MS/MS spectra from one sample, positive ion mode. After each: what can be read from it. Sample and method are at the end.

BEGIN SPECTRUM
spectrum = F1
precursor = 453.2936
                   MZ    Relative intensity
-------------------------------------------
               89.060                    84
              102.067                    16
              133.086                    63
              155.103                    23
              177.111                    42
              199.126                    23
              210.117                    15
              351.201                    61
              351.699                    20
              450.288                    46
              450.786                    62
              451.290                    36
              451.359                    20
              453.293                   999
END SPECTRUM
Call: By mass alone: 133.086 C6H13O3+, 89.060 C4H9O2+. Commonly read as 133.086 (polyethylene glycol unit), 89.060 (polyethylene glycol unit), though other structures fit. RT = 395 s

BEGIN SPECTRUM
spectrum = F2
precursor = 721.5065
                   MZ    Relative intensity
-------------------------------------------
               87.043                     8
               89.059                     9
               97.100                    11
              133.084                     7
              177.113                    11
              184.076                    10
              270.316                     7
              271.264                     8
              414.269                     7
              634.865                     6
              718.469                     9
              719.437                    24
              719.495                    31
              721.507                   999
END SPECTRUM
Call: By mass alone: 97.100 C7H13+, 89.059 C4H9O2+. Commonly read as 89.059 (polyethylene glycol unit), though other structures fit. RT = 409 s

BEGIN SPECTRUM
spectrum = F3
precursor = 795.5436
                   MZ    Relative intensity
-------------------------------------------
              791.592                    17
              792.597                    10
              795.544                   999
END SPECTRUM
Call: Ion formula probably C39H80NaO14+. Another ion of the same compound would help confirm this. RT = 395 s

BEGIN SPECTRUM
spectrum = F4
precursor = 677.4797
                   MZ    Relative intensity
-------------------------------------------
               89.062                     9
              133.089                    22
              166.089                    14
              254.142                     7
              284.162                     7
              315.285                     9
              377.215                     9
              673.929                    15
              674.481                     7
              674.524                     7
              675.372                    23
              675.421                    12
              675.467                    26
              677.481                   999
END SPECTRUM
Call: Ion formula probably C34H70NaO11+. Another ion of the same compound would help confirm this. RT = 409 s

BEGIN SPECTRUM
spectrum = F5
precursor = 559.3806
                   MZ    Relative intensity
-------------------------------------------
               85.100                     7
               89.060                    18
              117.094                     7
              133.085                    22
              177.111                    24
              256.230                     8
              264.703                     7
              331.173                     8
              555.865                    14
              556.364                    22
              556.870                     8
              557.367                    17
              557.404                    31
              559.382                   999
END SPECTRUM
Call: Ion formula probably C28H56NaO9+. A better scan would help confirm this. RT = 406 s

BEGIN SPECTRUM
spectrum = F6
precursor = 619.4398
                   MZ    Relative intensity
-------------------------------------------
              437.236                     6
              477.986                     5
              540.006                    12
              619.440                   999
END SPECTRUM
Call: The ion is C31H64NaO10+. Another ion of the same compound would help confirm this. RT = 399 s

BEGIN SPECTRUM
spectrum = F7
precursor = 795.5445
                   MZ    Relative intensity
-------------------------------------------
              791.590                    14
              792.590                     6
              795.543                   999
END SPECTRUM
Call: Ion formula probably C39H80NaO14+. Another ion of the same compound would help confirm this. RT = 396 s

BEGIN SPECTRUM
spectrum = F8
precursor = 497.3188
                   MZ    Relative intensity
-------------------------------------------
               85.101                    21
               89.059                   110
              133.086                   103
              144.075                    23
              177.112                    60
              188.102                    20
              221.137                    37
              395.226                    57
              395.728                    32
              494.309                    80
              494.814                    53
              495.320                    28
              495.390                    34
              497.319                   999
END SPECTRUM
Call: By mass alone: 133.086 C6H13O3+, 85.101 C6H13+. Commonly read as 133.086 (polyethylene glycol unit), though other structures fit. RT = 393 s

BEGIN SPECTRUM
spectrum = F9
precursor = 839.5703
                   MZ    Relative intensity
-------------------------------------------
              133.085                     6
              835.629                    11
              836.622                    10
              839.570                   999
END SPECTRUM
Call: Ion formula probably C41H84NaO15+. Another ion of the same compound would help confirm this. RT = 394 s

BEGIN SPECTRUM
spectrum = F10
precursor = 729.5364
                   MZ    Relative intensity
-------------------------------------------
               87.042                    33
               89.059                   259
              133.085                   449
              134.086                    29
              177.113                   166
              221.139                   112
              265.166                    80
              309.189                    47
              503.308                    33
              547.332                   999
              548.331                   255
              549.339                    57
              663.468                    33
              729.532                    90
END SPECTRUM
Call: Likely formula C37H76O13 ([M+H]+, ion C37H77O13+). A better scan would help confirm this. RT = 398 s.
Peak assignments: 729.532 C37H77O13+ precursor; 547.332 C24H51O13+; 309.189 C14H29O7+; 133.085 C6H13O3+; 89.059 C4H9O2+
Candidates for C37H76O13 [M+H]+, with the chance of each: CCCCCCCCCCCCCOCCOCCOCCOCCOCCOCCOCCOCCOCCOCCOCCOCCO (31%); none of these (69%)

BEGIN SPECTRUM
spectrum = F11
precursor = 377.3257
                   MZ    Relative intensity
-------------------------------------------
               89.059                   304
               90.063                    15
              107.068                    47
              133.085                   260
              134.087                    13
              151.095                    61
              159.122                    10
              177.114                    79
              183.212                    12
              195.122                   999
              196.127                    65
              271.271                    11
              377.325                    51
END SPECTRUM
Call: [M+H]+ of C21H44O5; a weak lead is 2-[2-[2-(2-tridecoxyethoxy)ethoxy]ethoxy]ethanol, CCCCCCCCCCCCCOCCOCCOCCOCCO or something close to it. Class: Organooxygen compounds. RT = 404 s.
Peak assignments: 377.325 C21H45O5+ precursor; 195.122 C8H19O5+; 151.095 C6H15O4+
Candidates for C21H44O5 [M+H]+, with the chance of each: 2-[2-[2-(2-tridecoxyethoxy)ethoxy]ethoxy]ethanol, CCCCCCCCCCCCCOCCOCCOCCOCCO (55%); none of these (45%)

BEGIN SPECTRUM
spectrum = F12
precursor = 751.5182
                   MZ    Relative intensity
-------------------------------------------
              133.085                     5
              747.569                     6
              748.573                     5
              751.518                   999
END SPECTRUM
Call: Ion formula probably C37H76NaO13+. Another ion of the same compound would help confirm this. RT = 397 s

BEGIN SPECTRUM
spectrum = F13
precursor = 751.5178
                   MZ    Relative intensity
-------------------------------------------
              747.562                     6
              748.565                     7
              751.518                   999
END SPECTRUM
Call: Ion formula probably C37H76NaO13+. Another ion of the same compound would help confirm this. RT = 396 s

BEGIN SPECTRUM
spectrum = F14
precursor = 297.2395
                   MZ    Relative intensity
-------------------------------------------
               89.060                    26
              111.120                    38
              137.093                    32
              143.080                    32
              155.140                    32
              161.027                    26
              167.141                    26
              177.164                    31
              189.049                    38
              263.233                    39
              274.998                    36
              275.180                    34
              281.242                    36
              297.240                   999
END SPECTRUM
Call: Ion formula probably C16H34NaO3+. Another ion of the same compound would help confirm this. RT = 391 s

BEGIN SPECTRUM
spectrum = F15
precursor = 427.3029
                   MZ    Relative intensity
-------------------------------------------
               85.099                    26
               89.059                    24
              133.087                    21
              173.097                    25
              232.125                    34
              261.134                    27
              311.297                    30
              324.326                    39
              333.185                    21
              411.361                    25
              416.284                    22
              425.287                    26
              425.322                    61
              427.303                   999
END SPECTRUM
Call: Ion formula probably C22H44NaO6+. Another ion of the same compound would help confirm this. RT = 410 s

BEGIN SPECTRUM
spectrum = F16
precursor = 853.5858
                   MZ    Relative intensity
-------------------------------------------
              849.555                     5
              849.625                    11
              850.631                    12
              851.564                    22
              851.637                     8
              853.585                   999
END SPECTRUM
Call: Ion formula probably C42H86NaO15+. Another ion of the same compound would help confirm this. RT = 410 s

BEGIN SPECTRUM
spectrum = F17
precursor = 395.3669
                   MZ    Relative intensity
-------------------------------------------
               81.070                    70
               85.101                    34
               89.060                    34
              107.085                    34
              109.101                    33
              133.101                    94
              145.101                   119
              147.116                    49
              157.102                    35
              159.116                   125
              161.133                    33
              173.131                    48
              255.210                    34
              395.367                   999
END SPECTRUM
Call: Ion formula probably C29H47+. Class: Steroids and steroid derivatives. RT = 413 s.
Peak assignments: 395.367 C29H47+ precursor; 255.210 C19H27+; 161.133 C12H17+; 159.116 C12H15+; 147.116 C11H15+; 145.101 C11H13+; 133.101 C10H13+; 109.101 C8H13+; 107.085 C8H11+; 85.101 C6H13+; 81.070 C6H9+
Candidates, with the chance of each: Ikshusterol, CCC(CCC(C)C1CCC2C3C(O)C=C4CC(O)CCC4(C)C3CCC12C)C(C)C as [M+H-2H2O]+ (19%); Stigmast-4-ene-3,6-diol, CCC(CCC(C)C1CCC2C3CC(O)C4=CC(O)CCC4(C)C3CCC12C)C(C)C as [M+H-2H2O]+ (4%); CCC(CCC(C)C1CCC2C3C=CC4=CC=CCC4(C)C3CCC12C)C(C)C as [M+H]+ (4%); none of these (73%)

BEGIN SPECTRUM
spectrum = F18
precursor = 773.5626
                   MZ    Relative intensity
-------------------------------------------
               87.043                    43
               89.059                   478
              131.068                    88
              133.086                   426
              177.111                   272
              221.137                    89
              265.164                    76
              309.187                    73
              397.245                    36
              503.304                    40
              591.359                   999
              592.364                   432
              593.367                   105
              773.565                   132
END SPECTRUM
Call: Ion formula probably C39H81O14+. A better scan would help confirm this. RT = 396 s.
Peak assignments: 773.565 C39H81O14+ precursor; 591.359 C26H55O14+; 503.304 C22H47O12+; 265.164 C12H25O6+; 221.137 C10H21O5+; 177.111 C8H17O4+; 133.086 C6H13O3+; 89.059 C4H9O2+; 87.043 C4H7O2+
Candidates for C39H80O14 [M+H]+, with the chance of each: CCCCCCCCCCCCCOCCOCCOCCOCCOCCOCCOCCOCCOCCOCCOCCOCCOCCO (27%); none of these (73%)

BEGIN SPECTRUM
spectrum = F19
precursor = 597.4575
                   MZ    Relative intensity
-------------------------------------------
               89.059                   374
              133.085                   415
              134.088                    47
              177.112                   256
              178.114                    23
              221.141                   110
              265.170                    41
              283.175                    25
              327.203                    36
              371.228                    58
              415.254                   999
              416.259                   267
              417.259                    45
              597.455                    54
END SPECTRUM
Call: Likely formula C31H64O10 ([M+H]+, ion C31H65O10+). Class: Organooxygen compounds. RT = 399 s.
Peak assignments: 597.455 C31H65O10+ precursor; 415.254 C18H39O10+; 371.228 C16H35O9+; 177.112 C8H17O4+; 133.085 C6H13O3+; 89.059 C4H9O2+
Candidates for C31H64O10 [M+H]+, with the chance of each: CCCCCCCCCCCCCOCCOCCOCCOCCOCCOCCOCCOCCOCCO (35%); CCCCCCCCCCC(C)COCCOCCOCCOCCOCCOCCOCCOCCOCCO (4%); CC(C)CCCCCCCCCCOCCOCCOCCOCCOCCOCCOCCOCCOCCO (4%); CCCCCCCC(CCCCC)OCCOCCOCCOCCOCCOCCOCCOCCOCCO (3%); none of these (54%)

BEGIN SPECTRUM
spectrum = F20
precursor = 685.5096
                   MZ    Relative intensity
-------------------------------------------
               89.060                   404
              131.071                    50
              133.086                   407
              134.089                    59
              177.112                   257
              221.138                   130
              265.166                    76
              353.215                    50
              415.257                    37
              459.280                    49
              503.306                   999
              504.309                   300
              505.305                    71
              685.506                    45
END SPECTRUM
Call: Likely formula C35H72O12 ([M+H]+, ion C35H73O12+). Class: Organooxygen compounds. RT = 397 s.
Peak assignments: 685.506 C35H73O12+ precursor; 503.306 C22H47O12+; 459.280 C20H43O11+; 353.215 C16H33O8+; 221.138 C10H21O5+; 177.112 C8H17O4+; 133.086 C6H13O3+; 131.071 C6H11O3+; 89.060 C4H9O2+
Candidates for C35H72O12 [M+H]+, with the chance of each: CCCCCCCCCCCCCOCCOCCOCCOCCOCCOCCOCCOCCOCCOCCOCCO (13%); CCCCCCCCCCCC(C)OCCOCCOCCOCCOCCOCCOCCOCCOCCOCCOCCO (in silico) (8%); none of these (79%)

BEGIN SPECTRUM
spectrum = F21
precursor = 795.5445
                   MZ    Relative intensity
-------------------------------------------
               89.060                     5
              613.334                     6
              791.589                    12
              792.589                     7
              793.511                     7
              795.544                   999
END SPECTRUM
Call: Ion formula probably C39H80NaO14+. Another ion of the same compound would help confirm this. RT = 395 s

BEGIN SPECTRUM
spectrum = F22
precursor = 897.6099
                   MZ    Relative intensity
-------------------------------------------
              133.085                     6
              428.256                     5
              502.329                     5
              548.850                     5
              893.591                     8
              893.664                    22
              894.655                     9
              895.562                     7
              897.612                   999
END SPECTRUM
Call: Ion formula probably C44H90NaO16+. Another ion of the same compound would help confirm this. RT = 410 s

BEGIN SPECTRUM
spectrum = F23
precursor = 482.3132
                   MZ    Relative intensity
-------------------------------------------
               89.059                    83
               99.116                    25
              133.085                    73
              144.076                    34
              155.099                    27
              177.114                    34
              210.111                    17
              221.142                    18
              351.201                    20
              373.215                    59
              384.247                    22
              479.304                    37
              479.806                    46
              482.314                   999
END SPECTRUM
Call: By mass alone: 144.076 C5H10N3O2+, 99.116 C7H15+, 89.059 C4H9O2+. Commonly read as 89.059 (polyethylene glycol unit), though other structures fit. RT = 411 s

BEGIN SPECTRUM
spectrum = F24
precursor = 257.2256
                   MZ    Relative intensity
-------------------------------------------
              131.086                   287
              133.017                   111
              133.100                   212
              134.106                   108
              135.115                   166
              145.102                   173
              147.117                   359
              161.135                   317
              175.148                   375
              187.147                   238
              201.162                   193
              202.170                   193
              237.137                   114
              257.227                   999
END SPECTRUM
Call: Precursor loses C4H8 to 201.162. By mass alone: 147.117 C11H15+, 133.100 C10H13+. RT = 407 s

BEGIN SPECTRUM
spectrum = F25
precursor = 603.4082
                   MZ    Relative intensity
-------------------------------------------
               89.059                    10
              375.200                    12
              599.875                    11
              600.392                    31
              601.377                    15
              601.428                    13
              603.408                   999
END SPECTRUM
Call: Ion formula probably C30H60NaO10+. Another ion of the same compound would help confirm this. RT = 405 s

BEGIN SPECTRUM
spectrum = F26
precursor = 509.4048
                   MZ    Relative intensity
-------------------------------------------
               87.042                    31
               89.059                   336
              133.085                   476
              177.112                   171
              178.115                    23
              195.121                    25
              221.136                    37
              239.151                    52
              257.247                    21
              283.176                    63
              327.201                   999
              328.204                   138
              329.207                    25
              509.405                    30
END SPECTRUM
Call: Likely formula C27H56O8 ([M+H]+, ion C27H57O8+). RT = 402 s.
Peak assignments: 509.405 C27H57O8+ precursor; 327.201 C14H31O8+
Candidates for C27H56O8 [M+H]+, with the chance of each: CCCCCCCCCCCCCOCCOCCOCCOCCOCCOCCOCCO (27%); CC(C)CCCCCCCCCCOCCOCCOCCOCCOCCOCCOCCO (11%); none of these (62%)

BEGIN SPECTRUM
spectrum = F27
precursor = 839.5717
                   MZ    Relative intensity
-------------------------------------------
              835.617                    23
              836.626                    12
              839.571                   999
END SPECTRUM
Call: Ion formula probably C41H84NaO15+. Another ion of the same compound would help confirm this. RT = 394 s

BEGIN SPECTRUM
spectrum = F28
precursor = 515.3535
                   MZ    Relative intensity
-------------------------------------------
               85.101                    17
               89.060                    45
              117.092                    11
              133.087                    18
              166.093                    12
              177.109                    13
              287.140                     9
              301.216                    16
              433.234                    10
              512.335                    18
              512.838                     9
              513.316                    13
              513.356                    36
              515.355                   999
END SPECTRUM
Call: Ion formula probably C26H52NaO8+. A better scan would help confirm this. RT = 407 s

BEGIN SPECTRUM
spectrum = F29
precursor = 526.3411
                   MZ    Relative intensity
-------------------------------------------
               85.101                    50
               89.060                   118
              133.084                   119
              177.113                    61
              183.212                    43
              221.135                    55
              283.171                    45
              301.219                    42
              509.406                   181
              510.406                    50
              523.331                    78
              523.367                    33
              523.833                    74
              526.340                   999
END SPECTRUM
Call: By mass alone: 89.060 C4H9O2+, 85.101 C6H13+. Commonly read as 89.060 (polyethylene glycol unit), though other structures fit. RT = 406 s
